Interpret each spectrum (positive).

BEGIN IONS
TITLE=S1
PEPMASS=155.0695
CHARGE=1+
81.071 113 C6H9+ (loss of C2H2O3)
82.067 37
83.046 35
83.050 243 C5H7O+ (loss of C3H4O2)
83.087 42 C6H11+ (loss of C2O3)
86.061 50
95.087 56
97.030 49 C5H5O2+ (loss of C3H6O)
98.061 40
99.045 63 C5H7O2+ (loss of C3H4O)
101.061 111 C5H9O2+ (loss of C3H2O)
109.103 46
110.062 45
111.044 260 C6H7O2+ (loss of C2H4O)
111.076 78
112.077 155
113.061 80 C6H9O2+ (loss of C2H2O)
114.067 34
127.077 144 C7H11O2+ (loss of CO)
129.056 125 C6H9O3+ (loss of C2H2)
137.061 62 C8H9O2+ (loss of H2O)
155.072 999
END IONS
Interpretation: Tentative composition C8H11O3+. Possibly formed in the source. Confidence 0.86. Retention time: 0.1 min.

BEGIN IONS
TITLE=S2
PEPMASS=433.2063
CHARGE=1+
83.050 63 C5H7O+
111.044 154 C6H7O2+
155.070 999
156.073 105
173.081 202 C8H13O4+
217.107 156 C10H17O5+
389.180 85 C18H29O9+ (loss of C2H4O)
433.206 335 C20H33O10+ (precursor)
END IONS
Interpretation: [M+H]+ of C20H32O10; best candidate, uncertain: 1,4,7,14,17,20-hexaoxacyclohexacosane-8,13,21,26-tetrone, O=C1CCCCC(=O)OCCOCCOC(=O)CCCCC(=O)OCCOCCO1. Class: Carboxylic acids and derivatives. Confidence 0.67. Retention time: 0.1 min.
Possible structures for C20H32O10 [M+H]+ (probability): 67% 1,4,7,14,17,20-hexaoxacyclohexacosane-8,13,21,26-tetrone, O=C1CCCCC(=O)OCCOCCOC(=O)CCCCC(=O)OCCOCCO1; 33% none of these

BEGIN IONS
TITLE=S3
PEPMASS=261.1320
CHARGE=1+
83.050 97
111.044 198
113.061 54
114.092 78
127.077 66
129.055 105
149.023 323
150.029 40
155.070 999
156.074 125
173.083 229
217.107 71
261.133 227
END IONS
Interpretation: Reads as magnesium adduct ion (MgC12H19N3O2+). Confidence 0.65. Retention time: 0.1 min.

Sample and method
Organism: Homo sapiens
Mass spectrometer: Q Exactive
Preparation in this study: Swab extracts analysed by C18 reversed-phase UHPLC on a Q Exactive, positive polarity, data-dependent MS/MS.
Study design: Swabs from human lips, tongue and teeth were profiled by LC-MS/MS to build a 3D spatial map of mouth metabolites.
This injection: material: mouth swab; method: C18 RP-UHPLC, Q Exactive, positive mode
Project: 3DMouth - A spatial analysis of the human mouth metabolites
Keywords: Human, Swab, Mouth, Teeth
Repository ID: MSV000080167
